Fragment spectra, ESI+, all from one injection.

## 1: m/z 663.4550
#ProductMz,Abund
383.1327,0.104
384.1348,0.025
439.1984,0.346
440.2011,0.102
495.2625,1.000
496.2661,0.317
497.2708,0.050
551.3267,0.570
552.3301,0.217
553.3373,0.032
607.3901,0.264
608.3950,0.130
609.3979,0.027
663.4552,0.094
The ion is C42H64O4P+. This scan alone may not settle the call. Elutes at 8.4 min.

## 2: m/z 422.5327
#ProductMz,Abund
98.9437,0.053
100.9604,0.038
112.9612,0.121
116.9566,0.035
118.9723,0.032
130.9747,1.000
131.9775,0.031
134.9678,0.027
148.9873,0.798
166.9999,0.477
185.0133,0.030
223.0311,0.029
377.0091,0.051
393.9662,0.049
Likely inorganic or metal-containing ion. Elutes at 9.6 min.

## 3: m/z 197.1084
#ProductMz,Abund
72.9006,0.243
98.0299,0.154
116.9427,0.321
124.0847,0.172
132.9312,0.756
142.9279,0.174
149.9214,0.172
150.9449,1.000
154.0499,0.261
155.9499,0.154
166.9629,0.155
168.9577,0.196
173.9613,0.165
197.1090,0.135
Likely inorganic or metal-containing ion. Elutes at 9.4 min.

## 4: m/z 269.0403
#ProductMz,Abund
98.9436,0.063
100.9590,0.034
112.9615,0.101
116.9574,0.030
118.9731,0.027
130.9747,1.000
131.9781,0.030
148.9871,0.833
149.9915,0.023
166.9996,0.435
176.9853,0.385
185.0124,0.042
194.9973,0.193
Likely inorganic or metal-containing ion. Elutes at 9.6 min.

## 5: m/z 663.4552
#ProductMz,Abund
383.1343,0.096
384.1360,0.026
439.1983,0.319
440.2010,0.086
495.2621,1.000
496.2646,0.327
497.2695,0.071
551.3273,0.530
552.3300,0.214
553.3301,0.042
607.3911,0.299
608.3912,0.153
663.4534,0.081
The ion is C42H64O4P+. This scan alone may not settle the call. Elutes at 8.3 min.

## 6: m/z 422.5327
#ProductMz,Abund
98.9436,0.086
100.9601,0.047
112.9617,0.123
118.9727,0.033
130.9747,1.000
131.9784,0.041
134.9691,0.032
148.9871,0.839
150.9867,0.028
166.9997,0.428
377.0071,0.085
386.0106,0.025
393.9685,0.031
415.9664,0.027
Likely inorganic or metal-containing ion. Elutes at 9.6 min.

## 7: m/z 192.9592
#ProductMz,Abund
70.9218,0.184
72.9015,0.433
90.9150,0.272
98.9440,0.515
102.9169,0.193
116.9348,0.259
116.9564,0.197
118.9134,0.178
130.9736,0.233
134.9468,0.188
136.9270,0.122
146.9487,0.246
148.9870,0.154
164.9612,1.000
Likely inorganic or metal-containing ion. Elutes at 9.6 min.

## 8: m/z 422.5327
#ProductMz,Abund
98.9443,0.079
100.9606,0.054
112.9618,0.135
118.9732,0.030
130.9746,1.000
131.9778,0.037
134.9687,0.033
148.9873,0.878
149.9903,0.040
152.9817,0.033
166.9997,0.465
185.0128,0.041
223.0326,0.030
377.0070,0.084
Likely inorganic or metal-containing ion. Elutes at 9.7 min.

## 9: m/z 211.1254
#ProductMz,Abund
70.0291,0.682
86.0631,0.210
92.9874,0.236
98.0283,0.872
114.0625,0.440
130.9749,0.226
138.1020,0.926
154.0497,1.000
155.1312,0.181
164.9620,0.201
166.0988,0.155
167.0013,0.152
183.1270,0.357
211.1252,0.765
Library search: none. Formula: undetermined. Elutes at 9.7 min.

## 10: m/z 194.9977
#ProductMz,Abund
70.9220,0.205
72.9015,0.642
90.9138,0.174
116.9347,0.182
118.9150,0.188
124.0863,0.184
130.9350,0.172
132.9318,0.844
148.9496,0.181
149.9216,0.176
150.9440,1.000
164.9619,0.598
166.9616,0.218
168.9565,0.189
Likely inorganic or metal-containing ion. Elutes at 9.5 min.

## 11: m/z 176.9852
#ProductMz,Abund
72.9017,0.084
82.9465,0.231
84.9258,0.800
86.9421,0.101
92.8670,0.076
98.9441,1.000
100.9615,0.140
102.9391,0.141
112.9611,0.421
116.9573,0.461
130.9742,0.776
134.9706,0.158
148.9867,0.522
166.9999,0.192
Likely inorganic or metal-containing ion. Elutes at 9.5 min.

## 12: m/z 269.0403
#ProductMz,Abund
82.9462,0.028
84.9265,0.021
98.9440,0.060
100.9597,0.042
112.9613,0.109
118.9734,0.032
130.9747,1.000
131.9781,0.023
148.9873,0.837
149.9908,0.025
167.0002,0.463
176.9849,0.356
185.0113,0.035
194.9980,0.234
Likely inorganic or metal-containing ion. Elutes at 9.6 min.

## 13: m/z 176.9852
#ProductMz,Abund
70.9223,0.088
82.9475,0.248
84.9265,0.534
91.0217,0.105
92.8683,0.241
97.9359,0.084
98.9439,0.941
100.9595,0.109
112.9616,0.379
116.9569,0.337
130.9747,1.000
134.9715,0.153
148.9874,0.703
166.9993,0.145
Likely inorganic or metal-containing ion. Elutes at 9.5 min.

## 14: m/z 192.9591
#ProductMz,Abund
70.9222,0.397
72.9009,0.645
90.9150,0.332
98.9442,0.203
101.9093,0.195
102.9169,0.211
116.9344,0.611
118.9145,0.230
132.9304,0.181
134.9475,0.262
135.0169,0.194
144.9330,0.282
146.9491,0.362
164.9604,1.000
Likely inorganic or metal-containing ion. Elutes at 9.5 min.

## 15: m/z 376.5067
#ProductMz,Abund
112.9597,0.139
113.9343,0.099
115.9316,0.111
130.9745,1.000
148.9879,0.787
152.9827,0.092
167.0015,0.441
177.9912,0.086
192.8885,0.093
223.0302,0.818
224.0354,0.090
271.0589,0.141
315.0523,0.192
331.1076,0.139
Likely inorganic or metal-containing ion. This scan alone may not settle the call. Elutes at 9.5 min.

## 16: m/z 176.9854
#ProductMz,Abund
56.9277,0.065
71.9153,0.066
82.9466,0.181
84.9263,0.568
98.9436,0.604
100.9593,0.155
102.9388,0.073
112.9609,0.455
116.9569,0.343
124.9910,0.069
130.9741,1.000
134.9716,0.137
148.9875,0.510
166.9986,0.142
Likely inorganic or metal-containing ion. Elutes at 9.5 min.

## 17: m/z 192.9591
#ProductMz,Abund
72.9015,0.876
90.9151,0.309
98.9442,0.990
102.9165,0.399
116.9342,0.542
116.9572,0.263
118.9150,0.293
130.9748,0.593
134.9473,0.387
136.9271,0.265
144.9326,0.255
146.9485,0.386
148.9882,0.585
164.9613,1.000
Likely inorganic or metal-containing ion. Elutes at 9.6 min.

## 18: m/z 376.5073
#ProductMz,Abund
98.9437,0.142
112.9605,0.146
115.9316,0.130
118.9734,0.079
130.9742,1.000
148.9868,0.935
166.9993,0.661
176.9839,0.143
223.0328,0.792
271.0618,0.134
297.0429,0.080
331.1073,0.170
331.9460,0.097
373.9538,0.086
Likely inorganic or metal-containing ion. This scan alone may not settle the call. Elutes at 9.5 min.

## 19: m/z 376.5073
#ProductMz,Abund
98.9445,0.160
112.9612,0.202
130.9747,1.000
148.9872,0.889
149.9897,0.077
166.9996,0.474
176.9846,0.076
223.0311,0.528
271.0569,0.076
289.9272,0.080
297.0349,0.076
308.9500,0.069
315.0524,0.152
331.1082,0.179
Likely inorganic or metal-containing ion. This scan alone may not settle the call. Elutes at 9.6 min.

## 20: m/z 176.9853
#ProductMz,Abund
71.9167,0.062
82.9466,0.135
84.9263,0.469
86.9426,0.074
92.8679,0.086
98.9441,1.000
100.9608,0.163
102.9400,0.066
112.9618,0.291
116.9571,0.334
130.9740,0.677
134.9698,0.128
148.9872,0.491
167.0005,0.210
Likely inorganic or metal-containing ion. Elutes at 9.6 min.

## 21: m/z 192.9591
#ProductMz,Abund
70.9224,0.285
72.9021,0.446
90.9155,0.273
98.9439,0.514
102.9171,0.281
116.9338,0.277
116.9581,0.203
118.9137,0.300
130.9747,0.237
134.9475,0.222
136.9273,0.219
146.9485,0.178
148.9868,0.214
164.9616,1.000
Likely inorganic or metal-containing ion. Elutes at 9.5 min.

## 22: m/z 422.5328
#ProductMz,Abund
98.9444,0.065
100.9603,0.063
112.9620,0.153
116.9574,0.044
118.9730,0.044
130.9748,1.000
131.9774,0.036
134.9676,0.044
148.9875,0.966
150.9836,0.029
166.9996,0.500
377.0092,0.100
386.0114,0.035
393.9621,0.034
Likely inorganic or metal-containing ion. Elutes at 9.7 min.

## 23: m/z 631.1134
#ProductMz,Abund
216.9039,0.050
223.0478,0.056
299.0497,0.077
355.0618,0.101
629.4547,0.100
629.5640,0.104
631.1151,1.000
Likely inorganic or metal-containing ion. This scan alone may not settle the call. Elutes at 8.2 min.

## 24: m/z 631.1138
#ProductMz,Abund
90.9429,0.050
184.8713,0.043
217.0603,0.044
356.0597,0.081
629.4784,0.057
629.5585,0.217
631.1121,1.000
Likely inorganic or metal-containing ion. This scan alone may not settle the call. Elutes at 8.2 min.

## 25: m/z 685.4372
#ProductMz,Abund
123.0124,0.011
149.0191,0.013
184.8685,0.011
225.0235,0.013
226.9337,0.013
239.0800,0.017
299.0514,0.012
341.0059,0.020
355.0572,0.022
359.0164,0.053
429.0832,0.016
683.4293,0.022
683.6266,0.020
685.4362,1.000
Tentative composition C42H63NaO4P+. This ion alone may not settle the call. Elutes at 9.0 min.

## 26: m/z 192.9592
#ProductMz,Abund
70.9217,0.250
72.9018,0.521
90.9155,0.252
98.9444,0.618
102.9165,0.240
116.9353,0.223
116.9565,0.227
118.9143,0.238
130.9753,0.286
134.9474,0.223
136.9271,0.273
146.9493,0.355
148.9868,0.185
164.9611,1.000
Likely inorganic or metal-containing ion. Elutes at 9.7 min.

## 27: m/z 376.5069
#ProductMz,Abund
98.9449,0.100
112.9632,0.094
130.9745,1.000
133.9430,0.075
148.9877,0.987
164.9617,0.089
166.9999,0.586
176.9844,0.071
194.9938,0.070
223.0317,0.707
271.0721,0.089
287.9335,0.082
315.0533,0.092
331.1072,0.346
Likely inorganic or metal-containing ion. This scan alone may not settle the call. Elutes at 9.5 min.

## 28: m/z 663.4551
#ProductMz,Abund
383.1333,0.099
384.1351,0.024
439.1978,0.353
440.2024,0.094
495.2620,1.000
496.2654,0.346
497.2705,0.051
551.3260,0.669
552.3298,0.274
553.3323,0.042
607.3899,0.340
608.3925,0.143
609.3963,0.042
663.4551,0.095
The ion is C42H64O4P+. This scan alone may not settle the call. Elutes at 8.3 min.

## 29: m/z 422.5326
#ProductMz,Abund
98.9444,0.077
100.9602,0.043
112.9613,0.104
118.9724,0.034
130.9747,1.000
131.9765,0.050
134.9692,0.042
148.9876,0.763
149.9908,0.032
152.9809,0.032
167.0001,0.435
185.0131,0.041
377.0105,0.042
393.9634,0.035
Likely inorganic or metal-containing ion. Elutes at 9.6 min.

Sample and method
Instrument: impact HD
Sample metadata: run type: pooled QC
Study: Human Skin Microbiome Isolates
